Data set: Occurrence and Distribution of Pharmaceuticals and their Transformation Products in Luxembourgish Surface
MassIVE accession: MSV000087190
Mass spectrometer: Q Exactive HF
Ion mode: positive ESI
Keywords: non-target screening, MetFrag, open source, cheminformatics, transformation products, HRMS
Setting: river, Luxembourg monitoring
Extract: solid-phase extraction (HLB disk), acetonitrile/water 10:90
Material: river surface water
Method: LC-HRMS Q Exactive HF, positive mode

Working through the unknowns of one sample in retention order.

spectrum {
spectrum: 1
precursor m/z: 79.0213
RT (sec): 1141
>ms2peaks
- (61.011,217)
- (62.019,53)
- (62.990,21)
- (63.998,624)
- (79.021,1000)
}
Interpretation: Dimethyl sulfoxide, C[S+](C)[O-]; C2H6OS, [M+H]+. No standard was run.
Peaks: m/z 79.021 precursor | m/z 61.011 C2H5S+ (H2O lost)
Candidates for C2H6OS [M+H]+, with the chance of each: Dimethyl sulfoxide, C[S+](C)[O-]: 90% | other: 10%

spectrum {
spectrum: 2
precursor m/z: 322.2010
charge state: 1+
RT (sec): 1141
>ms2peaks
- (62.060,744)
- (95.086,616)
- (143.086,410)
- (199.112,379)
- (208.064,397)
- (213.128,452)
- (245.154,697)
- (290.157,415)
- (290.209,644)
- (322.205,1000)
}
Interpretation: Tentative composition C18H28NO4+.
Peaks: m/z 322.205 precursor | m/z 245.154 C16H21O2+ (C2H7NO2 lost) | m/z 213.128 C15H17O+ | m/z 143.086 C11H11+ | m/z 95.086 C7H11+ | m/z 62.060 C2H8NO+

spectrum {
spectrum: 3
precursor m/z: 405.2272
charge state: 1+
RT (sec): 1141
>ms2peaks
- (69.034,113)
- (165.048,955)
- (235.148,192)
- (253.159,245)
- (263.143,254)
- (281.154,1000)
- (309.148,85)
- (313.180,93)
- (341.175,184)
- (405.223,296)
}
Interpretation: C23H33O6+; most likely C23H32O6 as [M+H]+. No structure assigned. Much of the strong signal is not assigned to this ion.

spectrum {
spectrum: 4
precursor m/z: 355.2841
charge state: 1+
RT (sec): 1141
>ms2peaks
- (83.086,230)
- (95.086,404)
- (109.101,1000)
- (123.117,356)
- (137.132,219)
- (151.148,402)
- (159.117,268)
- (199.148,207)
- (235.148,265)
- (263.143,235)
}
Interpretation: C21H39O4+; most likely C21H38O4 as [M+H]+. No structure assigned.
Peaks: m/z 159.117 C12H15+ | m/z 151.148 C11H19+ | m/z 137.132 C10H17+ | m/z 123.117 C9H15+ | m/z 109.101 C8H13+ | m/z 95.086 C7H11+ | m/z 83.086 C6H11+

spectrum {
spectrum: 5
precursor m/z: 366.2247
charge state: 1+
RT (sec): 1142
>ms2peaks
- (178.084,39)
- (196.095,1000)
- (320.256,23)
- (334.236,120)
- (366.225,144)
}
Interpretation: C18H33NNaO5+; most likely C18H33NO5 as [M+Na]+. No structure assigned.
Peaks: m/z 366.225 precursor | m/z 196.095 C8H15NNaO3+

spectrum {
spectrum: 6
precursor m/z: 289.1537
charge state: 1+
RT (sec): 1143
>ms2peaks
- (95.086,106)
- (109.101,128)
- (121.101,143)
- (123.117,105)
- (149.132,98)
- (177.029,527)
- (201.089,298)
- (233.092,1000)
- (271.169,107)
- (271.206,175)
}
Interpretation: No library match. Tentative formulas, best first: C16H21N2O3+ (76% of fragment height). Neutral losses: C4H8 to 233.092. By mass alone: 149.132 C11H17+, 123.117 C9H15+, 121.101 C9H13+, 109.101 C8H13+, 95.086 C7H11+.

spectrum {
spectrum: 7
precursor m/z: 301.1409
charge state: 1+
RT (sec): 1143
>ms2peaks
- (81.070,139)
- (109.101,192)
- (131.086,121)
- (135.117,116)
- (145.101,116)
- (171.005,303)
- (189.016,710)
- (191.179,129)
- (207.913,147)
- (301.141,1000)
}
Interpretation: Tentatively MEHP, CCCCC(CC)COC(=O)c1ccccc1C(=O)O (C16H22O4, [M+Na]+).
Peaks: m/z 301.141 precursor | m/z 189.016 C8H6NaO4+ | m/z 145.101 C11H13+ | m/z 135.117 C10H15+ | m/z 131.086 C10H11+ | m/z 109.101 C8H13+ | m/z 81.070 C6H9+
Candidates for C16H22O4 [M+Na]+, with the chance of each: MEHP, CCCCC(CC)COC(=O)c1ccccc1C(=O)O: 57% | Octyl hydrogen phthalate, CCCCCCCCOC(=O)c1ccccc1C(=O)O: 13% | other: 30%

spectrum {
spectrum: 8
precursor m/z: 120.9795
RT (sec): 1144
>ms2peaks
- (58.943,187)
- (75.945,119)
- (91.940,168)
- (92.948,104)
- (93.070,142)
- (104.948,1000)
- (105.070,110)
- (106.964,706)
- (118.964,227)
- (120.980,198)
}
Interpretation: Reads as inorganic or metal-containing ion.

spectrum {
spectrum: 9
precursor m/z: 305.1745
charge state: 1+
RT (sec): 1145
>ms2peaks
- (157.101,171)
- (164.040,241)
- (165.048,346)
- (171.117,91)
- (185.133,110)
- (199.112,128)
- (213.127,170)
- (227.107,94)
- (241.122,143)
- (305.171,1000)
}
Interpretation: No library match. No confident formula. By mass alone: 171.117 C13H15+, 157.101 C12H13+.

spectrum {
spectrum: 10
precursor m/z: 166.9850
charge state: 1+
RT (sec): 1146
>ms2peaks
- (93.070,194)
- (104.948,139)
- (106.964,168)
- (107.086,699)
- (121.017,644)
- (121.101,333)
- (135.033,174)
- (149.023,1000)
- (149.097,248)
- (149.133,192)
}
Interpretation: Reads as inorganic or metal-containing ion. This scan alone may not settle the call.

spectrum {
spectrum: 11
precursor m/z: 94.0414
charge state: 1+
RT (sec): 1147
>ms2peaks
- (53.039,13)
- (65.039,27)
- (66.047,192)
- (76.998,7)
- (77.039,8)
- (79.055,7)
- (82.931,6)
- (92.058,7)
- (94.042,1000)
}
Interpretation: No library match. No confident formula. Neutral losses: CO to 66.047. By mass alone: 65.039 C5H5+, 53.039 C4H5+.

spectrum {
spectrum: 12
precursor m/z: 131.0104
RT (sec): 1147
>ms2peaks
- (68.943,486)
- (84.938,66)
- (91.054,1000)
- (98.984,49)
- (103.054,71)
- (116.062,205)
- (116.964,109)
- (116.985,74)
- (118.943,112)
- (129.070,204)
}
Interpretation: Reads as inorganic or metal-containing ion. This scan alone may not settle the call.

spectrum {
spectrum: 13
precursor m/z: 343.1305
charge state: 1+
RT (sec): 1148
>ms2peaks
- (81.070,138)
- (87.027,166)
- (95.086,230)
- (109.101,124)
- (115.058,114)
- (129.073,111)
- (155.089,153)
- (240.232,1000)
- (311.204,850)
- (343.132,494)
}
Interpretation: Tentative composition C21H20NaO3+. This ion alone may not settle the call.

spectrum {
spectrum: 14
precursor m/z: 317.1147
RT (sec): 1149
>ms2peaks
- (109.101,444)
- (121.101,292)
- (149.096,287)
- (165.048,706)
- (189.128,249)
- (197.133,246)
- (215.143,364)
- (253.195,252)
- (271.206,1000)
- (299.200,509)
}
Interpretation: C16H22KO4+; most likely C16H22O4 as [M+K]+. No structure assigned. This ion alone may not settle the call.
Peaks: m/z 215.143 C15H19O+ | m/z 197.133 C15H17+ | m/z 189.128 C13H17O+ | m/z 149.096 C10H13O+ | m/z 121.101 C9H13+ | m/z 109.101 C8H13+

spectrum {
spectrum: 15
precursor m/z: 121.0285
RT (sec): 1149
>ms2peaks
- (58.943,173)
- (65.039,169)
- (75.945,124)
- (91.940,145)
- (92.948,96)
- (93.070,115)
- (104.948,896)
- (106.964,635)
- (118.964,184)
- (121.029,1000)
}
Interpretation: Tentative composition C7H5O2+. Much of the strong signal is not assigned to this ion.

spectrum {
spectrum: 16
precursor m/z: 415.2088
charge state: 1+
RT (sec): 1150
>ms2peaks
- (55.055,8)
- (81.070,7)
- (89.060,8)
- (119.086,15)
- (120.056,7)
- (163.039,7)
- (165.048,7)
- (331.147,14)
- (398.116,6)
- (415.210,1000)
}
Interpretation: Tentative composition C22H32NaO6+.
Peaks: m/z 415.210 precursor | m/z 163.039 C9H7O3+ | m/z 120.056 C8H8O+• | m/z 119.086 C9H11+ | m/z 81.070 C6H9+ | m/z 55.055 C4H7+

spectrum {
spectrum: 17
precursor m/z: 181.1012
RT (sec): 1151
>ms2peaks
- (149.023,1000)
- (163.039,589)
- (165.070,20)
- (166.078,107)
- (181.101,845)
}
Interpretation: Composition C14H13+; not identified further. May be an in-source fragment. Much of the strong signal is not assigned to this ion.

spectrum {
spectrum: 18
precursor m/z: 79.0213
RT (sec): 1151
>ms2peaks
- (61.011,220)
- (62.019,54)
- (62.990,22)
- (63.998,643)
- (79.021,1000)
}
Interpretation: Dimethyl sulfoxide, C[S+](C)[O-]; C2H6OS, [M+H]+. No standard was run.
Peaks: m/z 79.021 precursor | m/z 61.011 C2H5S+ (H2O lost)
Candidates for C2H6OS [M+H]+, with the chance of each: Dimethyl sulfoxide, C[S+](C)[O-]: 90% | other: 10%

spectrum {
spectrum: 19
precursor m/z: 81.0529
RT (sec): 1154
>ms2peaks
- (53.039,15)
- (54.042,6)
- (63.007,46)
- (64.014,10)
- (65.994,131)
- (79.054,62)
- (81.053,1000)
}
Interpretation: Tentative composition C5H6N+. What was isolated is the M+1 isotope of that ion.

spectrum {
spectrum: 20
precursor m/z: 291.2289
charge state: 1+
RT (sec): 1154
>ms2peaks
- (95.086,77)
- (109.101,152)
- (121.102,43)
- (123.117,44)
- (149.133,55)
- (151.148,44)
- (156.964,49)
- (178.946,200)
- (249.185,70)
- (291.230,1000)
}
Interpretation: C17H32NaO2+; most likely C17H32O2 as [M+Na]+. No structure assigned. This ion alone may not settle the call.
Peaks: m/z 291.230 precursor | m/z 151.148 C11H19+ | m/z 149.133 C11H17+ | m/z 123.117 C9H15+ | m/z 121.102 C9H13+ | m/z 109.101 C8H13+ | m/z 95.086 C7H11+

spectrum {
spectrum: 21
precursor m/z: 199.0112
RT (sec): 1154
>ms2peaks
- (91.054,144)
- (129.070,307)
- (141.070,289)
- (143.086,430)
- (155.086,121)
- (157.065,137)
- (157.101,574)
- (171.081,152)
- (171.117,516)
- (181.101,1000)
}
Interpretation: Reads as nickel adduct ion (NiC4H13O5+). This scan alone may not settle the call.

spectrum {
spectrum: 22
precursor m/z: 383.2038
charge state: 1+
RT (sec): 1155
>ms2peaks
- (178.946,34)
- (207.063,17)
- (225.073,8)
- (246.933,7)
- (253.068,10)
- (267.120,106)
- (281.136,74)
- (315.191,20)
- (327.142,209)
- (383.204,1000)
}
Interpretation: Likely Tributyl citrate, CCCCOC(=O)CC(O)(CC(=O)OCCCC)C(=O)OCCCC (C18H32O7, [M+Na]+).
Peaks: m/z 383.204 precursor | m/z 327.142 C14H24NaO7+ (C4H8 lost) | m/z 281.136 C13H22NaO5+ | m/z 267.120 C12H20NaO5+ | m/z 253.068 C10H14NaO6+ | m/z 225.073 C9H14NaO5+ | m/z 207.063 C9H12NaO4+
Candidates for C18H32O7 [M+Na]+, with the chance of each: Tributyl citrate, CCCCOC(=O)CC(O)(CC(=O)OCCCC)C(=O)OCCCC: 87% | tris(2-methylpropyl) 2-hydroxypropane-1,2,3-tricarboxylate, CC(C)COC(=O)CC(O)(CC(=O)OCC(C)C)C(=O)OCC(C)C: 6% | other: 7%

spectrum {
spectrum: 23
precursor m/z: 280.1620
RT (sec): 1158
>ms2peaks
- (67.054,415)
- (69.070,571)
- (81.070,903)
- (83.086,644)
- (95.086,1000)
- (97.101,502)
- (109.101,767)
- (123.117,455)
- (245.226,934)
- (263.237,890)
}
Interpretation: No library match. No confident formula. By mass alone: 123.117 C9H15+, 109.101 C8H13+, 97.101 C7H13+, 95.086 C7H11+, 83.086 C6H11+, 81.070 C6H9+, 69.070 C5H9+, 67.054 C5H7+.

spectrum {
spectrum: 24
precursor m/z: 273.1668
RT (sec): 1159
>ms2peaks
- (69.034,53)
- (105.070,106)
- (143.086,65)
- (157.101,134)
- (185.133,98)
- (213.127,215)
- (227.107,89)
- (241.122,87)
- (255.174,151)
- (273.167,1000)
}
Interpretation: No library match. No confident formula. By mass alone: 157.101 C12H13+, 143.086 C11H11+, 105.070 C8H9+, 69.034 C4H5O+.

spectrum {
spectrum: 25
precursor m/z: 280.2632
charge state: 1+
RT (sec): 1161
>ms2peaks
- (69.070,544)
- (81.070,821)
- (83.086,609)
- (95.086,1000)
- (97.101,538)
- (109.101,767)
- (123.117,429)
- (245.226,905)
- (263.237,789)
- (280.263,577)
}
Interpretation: Composition C18H34NO+; not identified further.
Peaks: m/z 280.263 precursor | m/z 263.237 C18H31O+ (NH3 lost) | m/z 245.226 C18H29+ (H2O + NH3 lost) | m/z 123.117 C9H15+ | m/z 109.101 C8H13+ | m/z 97.101 C7H13+ | m/z 95.086 C7H11+ | m/z 83.086 C6H11+ | m/z 81.070 C6H9+ | m/z 69.070 C5H9+

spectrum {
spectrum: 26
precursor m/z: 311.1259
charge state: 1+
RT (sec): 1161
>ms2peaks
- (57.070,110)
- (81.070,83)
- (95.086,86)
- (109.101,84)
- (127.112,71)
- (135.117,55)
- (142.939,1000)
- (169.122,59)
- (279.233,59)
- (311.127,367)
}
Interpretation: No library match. No confident formula. By mass alone: 135.117 C10H15+, 127.112 C8H15O+, 109.101 C8H13+, 95.086 C7H11+, 81.070 C6H9+, 57.070 C4H9+.

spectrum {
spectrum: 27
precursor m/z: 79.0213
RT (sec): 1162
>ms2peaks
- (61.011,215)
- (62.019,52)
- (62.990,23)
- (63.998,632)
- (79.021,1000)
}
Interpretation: Dimethyl sulfoxide, C[S+](C)[O-]; C2H6OS, [M+H]+. No standard was run.
Peaks: m/z 79.021 precursor | m/z 61.011 C2H5S+ (H2O lost)
Candidates for C2H6OS [M+H]+, with the chance of each: Dimethyl sulfoxide, C[S+](C)[O-]: 90% | other: 10%

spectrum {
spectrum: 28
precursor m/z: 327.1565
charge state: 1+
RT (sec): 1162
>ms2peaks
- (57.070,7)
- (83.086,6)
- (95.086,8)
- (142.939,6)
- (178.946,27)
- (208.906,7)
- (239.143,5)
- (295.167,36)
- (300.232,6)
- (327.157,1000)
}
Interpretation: Tentative composition C18H24NaO4+. This scan alone may not settle the call.

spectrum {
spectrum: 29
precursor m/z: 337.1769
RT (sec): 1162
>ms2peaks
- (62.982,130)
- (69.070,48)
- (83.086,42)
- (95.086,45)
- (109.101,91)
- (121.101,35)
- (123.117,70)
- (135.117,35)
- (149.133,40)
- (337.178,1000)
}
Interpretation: C20H26NaO3+; most likely C20H26O3 as [M+Na]+. No structure assigned.
Peaks: m/z 337.178 precursor | m/z 149.133 C11H17+ | m/z 135.117 C10H15+ | m/z 123.117 C9H15+ | m/z 121.101 C9H13+ | m/z 109.101 C8H13+ | m/z 95.086 C7H11+ | m/z 83.086 C6H11+ | m/z 69.070 C5H9+

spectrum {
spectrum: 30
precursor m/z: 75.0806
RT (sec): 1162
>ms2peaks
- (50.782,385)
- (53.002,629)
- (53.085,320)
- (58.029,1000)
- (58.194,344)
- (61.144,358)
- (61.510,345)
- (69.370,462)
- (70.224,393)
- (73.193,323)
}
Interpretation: C4H11O+; most likely C4H10O as [M+H]+. No structure assigned.

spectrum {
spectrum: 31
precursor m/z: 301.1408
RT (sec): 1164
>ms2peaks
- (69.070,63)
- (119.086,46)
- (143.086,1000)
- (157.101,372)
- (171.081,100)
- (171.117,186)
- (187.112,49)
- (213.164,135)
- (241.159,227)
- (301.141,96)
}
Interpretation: Tentative composition C16H22NaO4+. This scan alone may not settle the call.
Peaks: m/z 301.141 precursor | m/z 187.112 C13H15O+ | m/z 171.117 C13H15+ | m/z 171.081 C12H11O+ | m/z 157.101 C12H13+ | m/z 143.086 C11H11+ | m/z 119.086 C9H11+ | m/z 69.070 C5H9+

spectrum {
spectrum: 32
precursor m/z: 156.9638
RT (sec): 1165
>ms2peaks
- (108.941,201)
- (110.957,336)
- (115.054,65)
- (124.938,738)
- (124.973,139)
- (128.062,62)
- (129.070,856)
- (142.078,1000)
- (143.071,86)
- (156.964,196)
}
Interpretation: Reads as inorganic or metal-containing ion.

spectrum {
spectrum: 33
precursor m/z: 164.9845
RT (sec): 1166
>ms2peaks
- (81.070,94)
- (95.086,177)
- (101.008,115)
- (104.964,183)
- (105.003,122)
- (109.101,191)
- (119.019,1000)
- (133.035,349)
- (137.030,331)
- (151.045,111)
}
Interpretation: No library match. No confident formula. Neutral losses: C2H4O2 to 104.964.

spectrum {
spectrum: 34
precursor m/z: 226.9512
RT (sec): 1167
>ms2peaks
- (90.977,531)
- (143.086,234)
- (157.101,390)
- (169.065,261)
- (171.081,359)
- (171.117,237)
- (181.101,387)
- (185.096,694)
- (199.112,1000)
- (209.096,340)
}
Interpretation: Reads as salt cluster ion (C3HO4F3Na3+). This scan alone may not settle the call.
